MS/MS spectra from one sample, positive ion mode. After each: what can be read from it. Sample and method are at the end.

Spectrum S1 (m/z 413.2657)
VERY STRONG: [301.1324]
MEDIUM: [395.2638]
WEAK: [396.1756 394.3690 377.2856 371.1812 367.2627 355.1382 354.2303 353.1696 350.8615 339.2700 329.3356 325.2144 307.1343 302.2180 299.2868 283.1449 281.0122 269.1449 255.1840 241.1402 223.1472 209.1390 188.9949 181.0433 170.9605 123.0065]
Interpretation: Ion formula probably C24H38NaO4+. A better scan would help confirm this. Some main peaks are unassigned, so the spectrum may be mixed. Retention 32.1 min.

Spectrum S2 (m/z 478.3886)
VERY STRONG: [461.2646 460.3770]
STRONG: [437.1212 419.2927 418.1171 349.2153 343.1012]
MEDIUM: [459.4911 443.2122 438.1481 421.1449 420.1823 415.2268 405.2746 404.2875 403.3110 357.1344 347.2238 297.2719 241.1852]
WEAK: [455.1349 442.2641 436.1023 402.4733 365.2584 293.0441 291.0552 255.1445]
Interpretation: Ion formula probably C29H52NO4+. Some main peaks are unassigned, so the spectrum may be mixed. Retention 32.1 min.

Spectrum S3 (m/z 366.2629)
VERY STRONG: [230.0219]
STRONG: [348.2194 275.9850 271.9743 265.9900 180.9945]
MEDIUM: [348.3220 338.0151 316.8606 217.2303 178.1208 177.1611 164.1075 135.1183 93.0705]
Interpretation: Ion formula probably C21H36NO4+. A better scan would help confirm this. Retention 32.1 min.

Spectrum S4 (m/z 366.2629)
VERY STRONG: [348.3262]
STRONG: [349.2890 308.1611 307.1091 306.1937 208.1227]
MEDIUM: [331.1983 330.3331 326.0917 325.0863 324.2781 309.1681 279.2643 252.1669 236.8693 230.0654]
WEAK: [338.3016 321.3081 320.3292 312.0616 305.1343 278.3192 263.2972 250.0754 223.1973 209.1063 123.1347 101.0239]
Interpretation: Ion formula probably C21H36NO4+. Some main peaks are unassigned, so the spectrum may be mixed. Retention 32.1 min.

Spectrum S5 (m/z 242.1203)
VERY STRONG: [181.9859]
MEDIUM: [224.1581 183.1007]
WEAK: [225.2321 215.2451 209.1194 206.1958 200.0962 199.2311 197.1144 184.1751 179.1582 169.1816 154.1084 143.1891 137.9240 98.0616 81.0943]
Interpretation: Ion formula probably C12H20NO2S+. A better scan would help confirm this. Some main peaks are unassigned, so the spectrum may be mixed. Retention 32.2 min.

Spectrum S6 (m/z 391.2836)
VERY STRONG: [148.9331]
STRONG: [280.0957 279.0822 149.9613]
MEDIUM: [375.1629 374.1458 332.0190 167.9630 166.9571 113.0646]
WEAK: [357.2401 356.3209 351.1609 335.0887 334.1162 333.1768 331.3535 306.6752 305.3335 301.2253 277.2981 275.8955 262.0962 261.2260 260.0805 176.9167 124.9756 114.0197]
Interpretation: Ion formula probably C24H39O4+. Some main peaks are unassigned, so the spectrum may be mixed. Retention 32.2 min.

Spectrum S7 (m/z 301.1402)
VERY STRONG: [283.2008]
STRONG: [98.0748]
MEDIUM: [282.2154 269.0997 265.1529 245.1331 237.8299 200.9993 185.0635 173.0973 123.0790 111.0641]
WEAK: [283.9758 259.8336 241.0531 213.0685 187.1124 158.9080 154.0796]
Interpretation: Ion formula probably C16H22NaO4+. A better scan would help confirm this. Some main peaks are unassigned, so the spectrum may be mixed. Retention 32.2 min.

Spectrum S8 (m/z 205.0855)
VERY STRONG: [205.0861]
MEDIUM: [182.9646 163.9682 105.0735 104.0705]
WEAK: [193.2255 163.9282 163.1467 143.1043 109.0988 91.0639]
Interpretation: Ion formula probably C12H13O3+. A better scan would help confirm this. Retention 32.2 min.

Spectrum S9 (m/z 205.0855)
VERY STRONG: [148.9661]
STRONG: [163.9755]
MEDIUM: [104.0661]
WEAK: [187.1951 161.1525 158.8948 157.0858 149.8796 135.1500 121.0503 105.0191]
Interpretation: Ion formula probably C12H13O3+. A better scan would help confirm this. Some main peaks are unassigned, so the spectrum may be mixed. Retention 32.2 min.

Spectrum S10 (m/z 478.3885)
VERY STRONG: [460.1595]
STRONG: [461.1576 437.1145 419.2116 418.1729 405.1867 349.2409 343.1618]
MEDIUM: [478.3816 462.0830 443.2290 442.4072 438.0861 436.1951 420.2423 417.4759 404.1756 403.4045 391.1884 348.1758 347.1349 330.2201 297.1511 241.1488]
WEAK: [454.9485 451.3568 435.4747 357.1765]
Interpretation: Ion formula probably C29H52NO4+. A better scan would help confirm this. Some main peaks are unassigned, so the spectrum may be mixed. Retention 32.3 min.

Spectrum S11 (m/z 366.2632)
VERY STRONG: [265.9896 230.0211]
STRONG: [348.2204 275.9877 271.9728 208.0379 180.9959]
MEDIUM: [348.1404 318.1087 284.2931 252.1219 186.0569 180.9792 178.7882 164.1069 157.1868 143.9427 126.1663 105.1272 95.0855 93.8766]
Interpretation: Ion formula probably C21H36NO4+. A better scan would help confirm this. Retention 32.3 min.

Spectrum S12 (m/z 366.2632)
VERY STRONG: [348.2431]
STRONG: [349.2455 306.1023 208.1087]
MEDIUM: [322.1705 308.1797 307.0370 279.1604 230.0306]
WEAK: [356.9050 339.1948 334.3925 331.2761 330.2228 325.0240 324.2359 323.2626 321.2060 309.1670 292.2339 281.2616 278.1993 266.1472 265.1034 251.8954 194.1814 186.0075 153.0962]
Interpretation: Ion formula probably C21H36NO4+. A better scan would help confirm this. Some main peaks are unassigned, so the spectrum may be mixed. Retention 32.3 min.

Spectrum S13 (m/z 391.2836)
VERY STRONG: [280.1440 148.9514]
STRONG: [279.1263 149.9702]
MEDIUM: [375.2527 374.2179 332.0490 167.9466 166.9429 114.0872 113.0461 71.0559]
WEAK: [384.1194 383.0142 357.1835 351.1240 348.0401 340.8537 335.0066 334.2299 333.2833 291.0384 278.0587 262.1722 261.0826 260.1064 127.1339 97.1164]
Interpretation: Ion formula probably C24H39O4+. A better scan would help confirm this. Some main peaks are unassigned, so the spectrum may be mixed. Retention 32.4 min.

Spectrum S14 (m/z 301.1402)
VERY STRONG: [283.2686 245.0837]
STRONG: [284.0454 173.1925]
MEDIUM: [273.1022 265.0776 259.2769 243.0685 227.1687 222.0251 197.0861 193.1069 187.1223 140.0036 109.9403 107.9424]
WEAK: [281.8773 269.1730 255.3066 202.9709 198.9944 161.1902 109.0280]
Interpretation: Ion formula probably C16H22NaO4+. A better scan would help confirm this. Some main peaks are unassigned, so the spectrum may be mixed. Retention 32.4 min.

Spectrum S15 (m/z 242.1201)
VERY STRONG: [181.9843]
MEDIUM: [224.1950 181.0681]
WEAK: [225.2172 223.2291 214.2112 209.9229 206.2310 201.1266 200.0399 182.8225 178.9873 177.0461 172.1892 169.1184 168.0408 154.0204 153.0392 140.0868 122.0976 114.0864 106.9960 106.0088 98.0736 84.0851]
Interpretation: Ion formula probably C12H20NO2S+. A better scan would help confirm this. Some main peaks are unassigned, so the spectrum may be mixed. Retention 32.6 min.

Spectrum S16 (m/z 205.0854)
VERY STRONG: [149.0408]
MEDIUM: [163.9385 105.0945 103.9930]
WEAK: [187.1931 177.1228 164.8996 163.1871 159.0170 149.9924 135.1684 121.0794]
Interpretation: The ion is C12H13O3+. A better scan would help confirm this. Some main peaks are unassigned, so the spectrum may be mixed. Retention 32.6 min.

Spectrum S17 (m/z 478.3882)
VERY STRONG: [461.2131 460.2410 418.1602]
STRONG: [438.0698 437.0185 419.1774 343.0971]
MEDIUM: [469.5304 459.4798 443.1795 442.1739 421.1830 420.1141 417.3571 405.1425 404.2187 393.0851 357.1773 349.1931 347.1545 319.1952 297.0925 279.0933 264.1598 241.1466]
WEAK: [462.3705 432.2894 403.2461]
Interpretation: Ion formula probably C29H52NO4+. A better scan would help confirm this. Some main peaks are unassigned, so the spectrum may be mixed. Retention 32.7 min.

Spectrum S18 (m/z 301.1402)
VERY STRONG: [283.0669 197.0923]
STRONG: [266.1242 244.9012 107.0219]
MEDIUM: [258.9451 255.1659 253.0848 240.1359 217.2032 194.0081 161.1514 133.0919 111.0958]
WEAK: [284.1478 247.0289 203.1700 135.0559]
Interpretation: Ion formula probably C16H22NaO4+. A better scan would help confirm this. Some main peaks are unassigned, so the spectrum may be mixed. Retention 32.8 min.

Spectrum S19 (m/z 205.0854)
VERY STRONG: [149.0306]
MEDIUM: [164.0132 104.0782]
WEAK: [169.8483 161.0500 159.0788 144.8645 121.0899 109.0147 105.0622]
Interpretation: The ion is C12H13O3+. A better scan would help confirm this. Some main peaks are unassigned, so the spectrum may be mixed. Retention 32.8 min.

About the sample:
Sample origin: Homo sapiens
Acquired on: LTQ Velos ETD
Material: blood plasma
Method: LC-MS/MS lipidomics, positive mode
Clinical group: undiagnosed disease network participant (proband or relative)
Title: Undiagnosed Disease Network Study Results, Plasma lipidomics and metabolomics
